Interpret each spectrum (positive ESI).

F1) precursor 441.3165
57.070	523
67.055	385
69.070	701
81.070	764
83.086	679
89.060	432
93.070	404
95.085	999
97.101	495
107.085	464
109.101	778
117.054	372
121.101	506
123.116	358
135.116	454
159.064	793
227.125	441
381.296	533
Losses from the precursor: C2H4O2 to 381.296. Fragments with one fitting formula: 81.070 C6H9+, 69.070 C5H9+, 67.055 C5H7+, 57.070 C4H9+. Formula: undetermined. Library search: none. Elutes at 12.4 min.

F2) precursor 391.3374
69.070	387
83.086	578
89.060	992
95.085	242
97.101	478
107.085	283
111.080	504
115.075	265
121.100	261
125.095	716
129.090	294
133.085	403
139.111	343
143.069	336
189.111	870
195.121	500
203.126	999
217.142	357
Fragments with one fitting formula: 69.070 C5H9+. Formula: undetermined. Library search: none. Elutes at 12.4 min.

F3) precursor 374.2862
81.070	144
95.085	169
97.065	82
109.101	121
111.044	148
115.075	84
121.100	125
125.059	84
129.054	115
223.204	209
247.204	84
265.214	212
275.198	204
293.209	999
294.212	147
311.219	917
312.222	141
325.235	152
Fragments with one fitting formula: 81.070 C6H9+. Formula: undetermined. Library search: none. Elutes at 12.5 min.

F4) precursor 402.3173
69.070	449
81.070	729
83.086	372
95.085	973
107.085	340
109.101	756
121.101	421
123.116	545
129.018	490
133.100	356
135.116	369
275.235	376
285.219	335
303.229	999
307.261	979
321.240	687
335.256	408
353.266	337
Fragments with one fitting formula: 83.086 C6H11+, 81.070 C6H9+, 69.070 C5H9+. Formula: undetermined. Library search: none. Elutes at 12.5 min.

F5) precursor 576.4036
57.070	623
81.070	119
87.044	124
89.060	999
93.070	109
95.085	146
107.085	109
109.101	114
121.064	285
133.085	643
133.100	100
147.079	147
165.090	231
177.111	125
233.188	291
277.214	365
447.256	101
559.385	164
Fragments with one fitting formula: 57.070 C4H9+. Formula: undetermined. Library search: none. Elutes at 12.5 min.

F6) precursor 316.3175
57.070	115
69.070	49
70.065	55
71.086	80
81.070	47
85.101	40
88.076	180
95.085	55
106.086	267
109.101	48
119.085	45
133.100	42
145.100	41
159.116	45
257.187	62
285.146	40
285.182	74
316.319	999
Fragments with one fitting formula: 71.086 C5H11+, 70.065 C4H8N+, 69.070 C5H9+, 57.070 C4H9+. Possible markers: 70.065 (proline immonium). Formula: undetermined. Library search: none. Elutes at 12.4 min.

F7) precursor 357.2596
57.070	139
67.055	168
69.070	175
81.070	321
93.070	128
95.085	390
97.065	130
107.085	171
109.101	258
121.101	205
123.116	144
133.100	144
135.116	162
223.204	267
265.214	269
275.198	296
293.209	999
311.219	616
Losses from the precursor: C2H6O to 311.219. Fragments with one fitting formula: 81.070 C6H9+, 69.070 C5H9+, 67.055 C5H7+, 57.070 C4H9+. Formula: undetermined. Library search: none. Elutes at 12.4 min.

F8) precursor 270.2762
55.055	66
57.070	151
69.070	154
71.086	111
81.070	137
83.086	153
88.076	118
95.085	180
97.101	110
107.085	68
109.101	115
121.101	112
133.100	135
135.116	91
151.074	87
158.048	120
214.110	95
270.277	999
Fragments with one fitting formula: 69.070 C5H9+, 57.070 C4H9+, 55.055 C4H7+. Formula: undetermined. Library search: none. Elutes at 12.4 min.

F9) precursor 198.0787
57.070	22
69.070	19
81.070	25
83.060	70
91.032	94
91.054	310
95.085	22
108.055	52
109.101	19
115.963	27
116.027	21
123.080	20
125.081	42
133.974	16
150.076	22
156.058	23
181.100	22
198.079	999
Fragments with one fitting formula: 81.070 C6H9+, 69.070 C5H9+, 57.070 C4H9+. Formula: undetermined. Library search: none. Elutes at 12.4 min.

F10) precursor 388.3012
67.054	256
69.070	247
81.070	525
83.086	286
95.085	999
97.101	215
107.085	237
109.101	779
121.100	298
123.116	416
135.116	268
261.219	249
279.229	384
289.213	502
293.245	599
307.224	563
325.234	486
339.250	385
Fragments with one fitting formula: 69.070 C5H9+, 67.054 C5H7+. Formula: undetermined. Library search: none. Elutes at 12.4 min.

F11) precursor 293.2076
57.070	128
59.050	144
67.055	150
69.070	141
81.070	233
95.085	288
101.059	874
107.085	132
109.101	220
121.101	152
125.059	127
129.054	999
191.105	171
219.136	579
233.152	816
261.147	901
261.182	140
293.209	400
Losses from the precursor: CH4O to 261.182. Fragments with one fitting formula: 69.070 C5H9+, 67.055 C5H7+, 59.050 C3H7O+, 57.070 C4H9+. Formula: undetermined. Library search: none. Elutes at 12.4 min.

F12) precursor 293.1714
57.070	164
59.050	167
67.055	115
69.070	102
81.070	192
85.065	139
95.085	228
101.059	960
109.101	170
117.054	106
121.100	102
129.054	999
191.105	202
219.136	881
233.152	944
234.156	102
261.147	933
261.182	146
Losses from the precursor: CH4O to 261.147, C2H4O2 to 233.152. Fragments with one fitting formula: 81.070 C6H9+, 69.070 C5H9+, 67.055 C5H7+, 59.050 C3H7O+, 57.070 C4H9+. Formula: undetermined. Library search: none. Elutes at 12.4 min.

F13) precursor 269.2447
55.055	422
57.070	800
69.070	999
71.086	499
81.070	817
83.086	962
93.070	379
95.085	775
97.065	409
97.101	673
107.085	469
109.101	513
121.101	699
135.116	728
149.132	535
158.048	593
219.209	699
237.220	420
Losses from the precursor: CH4O to 237.220. Fragments with one fitting formula: 69.070 C5H9+, 57.070 C4H9+, 55.055 C4H7+. Formula: undetermined. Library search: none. Elutes at 12.5 min.

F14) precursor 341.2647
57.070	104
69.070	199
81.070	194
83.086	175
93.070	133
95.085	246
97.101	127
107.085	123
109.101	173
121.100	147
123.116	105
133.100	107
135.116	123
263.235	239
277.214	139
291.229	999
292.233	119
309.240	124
Losses from the precursor: CH4O to 309.240. Fragments with one fitting formula: 81.070 C6H9+, 69.070 C5H9+, 57.070 C4H9+. Formula: undetermined. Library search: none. Elutes at 12.4 min.

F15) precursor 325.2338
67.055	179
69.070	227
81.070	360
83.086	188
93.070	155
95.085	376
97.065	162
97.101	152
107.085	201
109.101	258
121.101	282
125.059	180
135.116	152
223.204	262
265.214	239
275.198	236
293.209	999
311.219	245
Losses from the precursor: CH4O to 293.209, C2H4O2 to 265.214. Fragments with one fitting formula: 81.070 C6H9+, 69.070 C5H9+, 67.055 C5H7+. Formula: undetermined. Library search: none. Elutes at 12.5 min.

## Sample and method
Listed for the study as a whole: Synechococcus, environmental samples
MS platform: Q Exactive
Method: Pos mode, MS2
Material: marine DOM
Project: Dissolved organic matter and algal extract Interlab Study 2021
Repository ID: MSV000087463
